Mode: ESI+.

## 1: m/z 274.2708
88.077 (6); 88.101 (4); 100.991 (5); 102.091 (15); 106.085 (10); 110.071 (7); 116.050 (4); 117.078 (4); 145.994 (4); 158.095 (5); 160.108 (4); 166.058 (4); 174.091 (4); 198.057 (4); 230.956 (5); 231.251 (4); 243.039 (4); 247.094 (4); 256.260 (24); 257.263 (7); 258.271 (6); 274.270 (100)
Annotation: Mass differences fit H2O to 256.260. By mass alone: 106.085 C4H12NO2+. Retention time: 5.3 min.

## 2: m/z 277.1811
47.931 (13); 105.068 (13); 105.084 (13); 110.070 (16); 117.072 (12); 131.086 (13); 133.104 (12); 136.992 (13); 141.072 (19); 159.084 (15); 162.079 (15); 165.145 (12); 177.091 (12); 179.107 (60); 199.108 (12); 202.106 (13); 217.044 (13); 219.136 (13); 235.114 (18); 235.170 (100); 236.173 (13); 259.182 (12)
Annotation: Mass differences fit C2H2O to 235.170. Formula candidates: C17H25O3+ (score 0.54, explains 42%). Under C17H25O3+: main product ions: 235.170 C15H23O2+, 219.136 C14H19O2+, 179.107 C11H15O2+, 177.091 C11H13O2+, 131.086 C10H11+, 117.072 C9H9+, 105.068 C8H9+. Retention time: 5.5 min.

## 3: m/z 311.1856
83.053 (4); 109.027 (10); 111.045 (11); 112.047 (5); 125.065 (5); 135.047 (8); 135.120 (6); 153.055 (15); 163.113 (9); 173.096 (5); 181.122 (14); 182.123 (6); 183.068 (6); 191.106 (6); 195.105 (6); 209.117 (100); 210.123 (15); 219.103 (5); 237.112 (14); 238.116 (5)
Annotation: Ion C17H27O5+, likely [M+H]+ of C17H26O5; structure open. Estimated probability 0.85. Retention time: 5.6 min.
Peak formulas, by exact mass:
- m/z 237.112 C13H17O4+ loss of C4H10O
- m/z 209.117 C12H17O3+
- m/z 191.106 C12H15O2+
- m/z 181.122 C11H17O2+
- m/z 163.113 C11H15O+
- m/z 153.055 C8H9O3+
- m/z 111.045 C6H7O2+
- m/z 109.027 C6H5O2+

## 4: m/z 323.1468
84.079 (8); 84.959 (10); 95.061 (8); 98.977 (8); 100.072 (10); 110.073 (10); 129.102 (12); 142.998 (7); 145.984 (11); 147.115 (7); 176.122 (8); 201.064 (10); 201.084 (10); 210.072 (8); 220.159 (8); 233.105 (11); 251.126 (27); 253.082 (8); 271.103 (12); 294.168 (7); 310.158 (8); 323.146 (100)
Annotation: Mass differences fit C6H8O6 to 147.115. By mass alone: 142.998 C5H3O5+, 95.061 C5H7N2+. Retention time: 5.6 min.

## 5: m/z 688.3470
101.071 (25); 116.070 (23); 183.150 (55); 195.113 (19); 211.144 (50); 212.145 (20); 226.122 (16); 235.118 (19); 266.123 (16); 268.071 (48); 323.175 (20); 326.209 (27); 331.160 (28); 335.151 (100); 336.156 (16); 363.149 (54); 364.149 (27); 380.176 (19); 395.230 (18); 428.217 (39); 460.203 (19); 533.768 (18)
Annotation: By mass alone: 116.070 C5H10NO2+, 101.071 C4H9N2O+. Retention time: 5.6 min.

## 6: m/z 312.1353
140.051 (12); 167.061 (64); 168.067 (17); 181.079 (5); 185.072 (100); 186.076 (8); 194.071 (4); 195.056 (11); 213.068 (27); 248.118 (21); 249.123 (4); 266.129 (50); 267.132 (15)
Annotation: Tentatively CC(C)C(NC(=O)c1cc2c(cn1)[nH]c1ccccc12)C(=O)O (C17H17N3O3, [M+H]+). Estimated probability 0.57. Retention time: 5.7 min.
Candidates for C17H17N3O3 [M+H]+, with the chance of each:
- CC(C)C(NC(=O)c1cc2c(cn1)[nH]c1ccccc12)C(=O)O (57%)
- CC(C)C(NC(=O)c1nccc2c1[nH]c1ccccc12)C(=O)O (in silico) (5%)
- something else (38%)
Peak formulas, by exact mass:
- m/z 266.129 C16H16N3O+ loss of CH2O2
- m/z 248.118 C16H14N3+ loss of CH2O2 + H2O
- m/z 213.068 C12H9N2O2+ loss of C5H9NO
- m/z 195.056 C12H7N2O+
- m/z 194.071 C12H8N3+
- m/z 185.072 C11H9N2O+
- m/z 167.061 C11H7N2+
- m/z 140.051 C10H6N+

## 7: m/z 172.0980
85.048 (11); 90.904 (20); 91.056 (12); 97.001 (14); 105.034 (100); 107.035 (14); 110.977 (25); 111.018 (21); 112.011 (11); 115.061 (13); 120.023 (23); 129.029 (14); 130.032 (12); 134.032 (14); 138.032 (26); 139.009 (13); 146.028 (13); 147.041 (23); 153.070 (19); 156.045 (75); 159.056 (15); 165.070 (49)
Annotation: Best ion formula, uncertain: C8H14NO3+. A better scan would help confirm this. Much of the strong signal is not assigned to this ion. Retention time: 5.8 min.

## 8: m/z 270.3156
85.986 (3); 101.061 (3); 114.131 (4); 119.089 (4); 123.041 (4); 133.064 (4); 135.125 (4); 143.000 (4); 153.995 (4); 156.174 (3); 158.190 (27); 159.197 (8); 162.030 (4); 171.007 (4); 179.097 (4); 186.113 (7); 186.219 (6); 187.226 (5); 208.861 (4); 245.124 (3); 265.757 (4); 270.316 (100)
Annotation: Best ion formula, uncertain: C18H40N+. Retention time: 6.2 min.

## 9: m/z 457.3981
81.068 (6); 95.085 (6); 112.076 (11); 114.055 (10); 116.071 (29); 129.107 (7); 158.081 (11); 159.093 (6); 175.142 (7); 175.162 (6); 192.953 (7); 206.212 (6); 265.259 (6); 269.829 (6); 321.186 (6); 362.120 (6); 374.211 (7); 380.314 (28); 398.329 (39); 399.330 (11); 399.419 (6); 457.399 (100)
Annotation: By mass alone: 116.071 C5H10NO2+. Formula candidates: C26H53N2O4+ (score 0.15, explains 60%). Retention time: 6.4 min.

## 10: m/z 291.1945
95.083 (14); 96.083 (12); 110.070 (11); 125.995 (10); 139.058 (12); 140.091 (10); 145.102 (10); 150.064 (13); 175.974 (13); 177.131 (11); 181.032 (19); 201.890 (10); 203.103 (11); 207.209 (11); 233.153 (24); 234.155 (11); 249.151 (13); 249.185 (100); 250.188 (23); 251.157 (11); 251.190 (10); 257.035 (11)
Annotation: Best ion formula, uncertain: C18H27O3+. Much of the strong signal is not assigned to this ion. Retention time: 6.5 min.

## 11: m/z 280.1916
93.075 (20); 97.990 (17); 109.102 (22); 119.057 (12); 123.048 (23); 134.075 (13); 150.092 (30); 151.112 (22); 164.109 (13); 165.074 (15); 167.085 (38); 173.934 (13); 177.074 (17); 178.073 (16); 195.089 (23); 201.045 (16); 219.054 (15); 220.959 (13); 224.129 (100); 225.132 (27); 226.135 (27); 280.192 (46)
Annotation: Ion C16H26NO3+, likely [M+H]+ of C16H25NO3; structure open. Estimated probability 0.80. Retention time: 6.6 min.
Peak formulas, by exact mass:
- m/z 280.192 precursor
- m/z 224.129 C12H18NO3+ loss of C4H8
- m/z 167.085 C13H11+
- m/z 151.112 C10H15O+
- m/z 150.092 C9H12NO+
- m/z 109.102 C8H13+

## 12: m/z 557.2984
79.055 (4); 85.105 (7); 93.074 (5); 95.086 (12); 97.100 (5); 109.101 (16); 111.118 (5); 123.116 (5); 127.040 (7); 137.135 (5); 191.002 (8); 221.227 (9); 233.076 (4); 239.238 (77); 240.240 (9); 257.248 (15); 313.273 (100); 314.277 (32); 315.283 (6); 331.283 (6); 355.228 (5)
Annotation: Tentatively the lipid SQMG 16:0 (C25H48O11S, [M+H]+). Estimated probability 0.64. Retention time: 6.7 min.
Peak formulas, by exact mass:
- m/z 331.283 C19H39O4+
- m/z 313.273 C19H37O3+
- m/z 257.248 C16H33O2+
- m/z 239.238 C16H31O+
- m/z 221.227 C16H29+
- m/z 127.040 C6H7O3+
- m/z 123.116 C9H15+
- m/z 111.118 C8H15+
- m/z 109.101 C8H13+
- m/z 97.100 C7H13+
- m/z 95.086 C7H11+
- m/z 79.055 C6H7+

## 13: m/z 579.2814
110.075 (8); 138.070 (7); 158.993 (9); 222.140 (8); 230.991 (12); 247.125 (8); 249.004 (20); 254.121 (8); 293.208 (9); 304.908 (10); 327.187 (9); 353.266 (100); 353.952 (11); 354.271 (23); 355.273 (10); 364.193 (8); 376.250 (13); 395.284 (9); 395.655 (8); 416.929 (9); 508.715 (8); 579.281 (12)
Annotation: Tentatively the lipid SQMG 16:0 (C25H48O11S, [M+Na]+). Estimated probability 0.60. Retention time: 6.8 min.
Peak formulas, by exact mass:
- m/z 579.281 precursor
- m/z 395.284 C20H43O5S+
- m/z 327.187 C14H31O6S+
- m/z 293.208 C16H30NaO3+
- m/z 158.993 C5H3O6+

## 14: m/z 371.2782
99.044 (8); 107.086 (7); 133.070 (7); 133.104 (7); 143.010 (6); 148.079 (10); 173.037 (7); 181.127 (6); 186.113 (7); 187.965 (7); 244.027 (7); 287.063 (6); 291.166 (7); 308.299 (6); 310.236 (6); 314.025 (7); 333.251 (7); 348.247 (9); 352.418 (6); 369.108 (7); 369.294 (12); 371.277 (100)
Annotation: Best ion formula, uncertain: C21H39O5+. The call may need more than this one scan. Retention time: 7.1 min.

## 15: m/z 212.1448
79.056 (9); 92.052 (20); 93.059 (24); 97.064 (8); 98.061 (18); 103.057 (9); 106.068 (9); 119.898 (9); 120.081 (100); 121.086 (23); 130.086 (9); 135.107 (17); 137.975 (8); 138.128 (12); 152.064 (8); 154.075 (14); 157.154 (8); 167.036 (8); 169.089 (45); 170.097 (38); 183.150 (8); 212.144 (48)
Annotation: Ion C15H18N+, likely [M+H]+ of C15H17N; structure open. A better scan would help confirm this. Estimated probability 0.79. Retention time: 7.2 min.
Peak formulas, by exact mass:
- m/z 212.144 precursor
- m/z 170.097 C12H12N+ loss of C3H6
- m/z 120.081 C8H10N+ loss of C7H8
- m/z 79.056 C6H7+

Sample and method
Source given for the study: environmental samples
Instrument: maXis
Preparation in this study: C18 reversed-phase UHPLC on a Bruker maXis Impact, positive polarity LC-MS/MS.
Study design: Bacteria isolated from several cave sites were profiled by untargeted LC-MS/MS metabolomics. Samples were run on multi-well plates together with blank and wash runs.
Setting: cave
Material: bacterial isolate
Dataset: Cave Bacteria Metabolic Profiling
Accession: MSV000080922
